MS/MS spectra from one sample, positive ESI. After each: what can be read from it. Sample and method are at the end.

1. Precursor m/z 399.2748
(81.0701 1000) [C6H9+];(85.0649 502) [C5H9O+];(95.0856 389) [C7H11+];(99.0806 779) [C6H11O+];(109.1013 259) [C8H13+];(121.1014 258) [C9H13+];(131.0860 250) [C10H11+];(133.1015 368) [C10H13+];(327.2317 394) [C22H31O2+ (H8O4 lost)];(345.2422 274) [C22H33O3+ (3 H2O lost)]
-> C22H39O6+; most likely C22H38O6 as [M+H]+. No structure assigned. Estimated probability 0.84. RT 260 s.

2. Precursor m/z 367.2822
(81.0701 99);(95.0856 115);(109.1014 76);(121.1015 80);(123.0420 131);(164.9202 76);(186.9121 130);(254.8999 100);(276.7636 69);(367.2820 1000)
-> Tentative composition C20H40NaO4+. RT 315 s.

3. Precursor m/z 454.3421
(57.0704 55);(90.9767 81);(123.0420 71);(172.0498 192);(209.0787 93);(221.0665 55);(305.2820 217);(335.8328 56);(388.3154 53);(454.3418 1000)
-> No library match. Formula: undetermined. Small ions: 57.0704 C4H9+. RT 428 s.
